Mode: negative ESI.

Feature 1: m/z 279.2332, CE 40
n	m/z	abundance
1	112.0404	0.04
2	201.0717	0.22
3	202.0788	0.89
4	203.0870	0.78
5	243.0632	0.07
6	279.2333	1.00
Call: Tentative composition C18H31O2-. Some main peaks are unassigned, so the spectrum may be mixed. Eluted at 1.5 min.

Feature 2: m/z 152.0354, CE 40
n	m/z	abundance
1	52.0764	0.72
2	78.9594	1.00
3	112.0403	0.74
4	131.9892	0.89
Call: Composition C7H6NO3-; not identified further. Some main peaks are unassigned, so the spectrum may be mixed. Eluted at 1.4 min.

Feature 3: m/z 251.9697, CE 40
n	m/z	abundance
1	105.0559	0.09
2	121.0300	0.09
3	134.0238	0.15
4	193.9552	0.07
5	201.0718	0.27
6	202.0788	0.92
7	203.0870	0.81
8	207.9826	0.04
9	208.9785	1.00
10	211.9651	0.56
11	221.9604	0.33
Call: Neutral losses: CH2O to 221.9604. Eluted at 1.4 min.

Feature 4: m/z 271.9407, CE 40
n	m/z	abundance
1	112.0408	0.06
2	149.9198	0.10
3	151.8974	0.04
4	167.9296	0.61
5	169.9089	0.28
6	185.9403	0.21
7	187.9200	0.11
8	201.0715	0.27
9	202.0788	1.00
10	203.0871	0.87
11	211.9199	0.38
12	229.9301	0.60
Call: Neutral losses: C2H2O to 229.9301, C2H4O2 to 211.9199, C3H2O3 to 185.9403. Eluted at 1.5 min.

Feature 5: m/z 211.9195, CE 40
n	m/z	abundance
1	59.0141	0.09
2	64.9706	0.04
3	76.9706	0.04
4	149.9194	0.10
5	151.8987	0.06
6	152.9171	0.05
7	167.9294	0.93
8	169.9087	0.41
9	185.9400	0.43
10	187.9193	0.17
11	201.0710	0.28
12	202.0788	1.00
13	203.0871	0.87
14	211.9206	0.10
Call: Likely inorganic or metal-containing ion. Estimated probability 0.80. Eluted at 1.5 min.

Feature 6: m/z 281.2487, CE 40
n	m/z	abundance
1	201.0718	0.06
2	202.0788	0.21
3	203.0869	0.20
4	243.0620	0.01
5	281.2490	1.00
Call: Composition C18H33O2-; not identified further. Eluted at 1.4 min.

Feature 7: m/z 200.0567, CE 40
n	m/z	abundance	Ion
1	59.0140	0.14	C2H3O2-
2	66.0351	0.20	C4H4N-
3	82.0298	0.56	C4H4NO-
4	110.0248	1.00	C5H4NO2- (C3H6O3 lost)
5	112.0407	0.12	C5H6NO2- (C3H4O3 lost)
6	122.0250	0.19	C6H4NO2- (C2H6O3 lost)
7	139.1130	0.07
8	140.0360	0.13	C6H6NO3- (C2H4O2 lost)
Call: Composition C8H10NO5-; not identified further. This scan alone may not settle the call. Estimated probability 0.92. Eluted at 1.5 min.

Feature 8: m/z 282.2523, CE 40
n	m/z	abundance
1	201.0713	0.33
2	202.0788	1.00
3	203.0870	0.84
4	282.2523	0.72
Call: Composition C18H33O2-; not identified further. What was isolated is the M+1 isotope of that ion. Eluted at 1.5 min.

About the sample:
Mass spectrometer: Thermo Orbitrap Exploris 120
Preparation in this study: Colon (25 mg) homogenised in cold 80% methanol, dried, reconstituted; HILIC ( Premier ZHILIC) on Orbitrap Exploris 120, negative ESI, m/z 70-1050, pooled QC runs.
Run type: pooled QC
Sample: chromatography: HILIC; Premier ZHILIC column (2.1 × 100 mm, 1.7 μm); material: Colon
Dataset: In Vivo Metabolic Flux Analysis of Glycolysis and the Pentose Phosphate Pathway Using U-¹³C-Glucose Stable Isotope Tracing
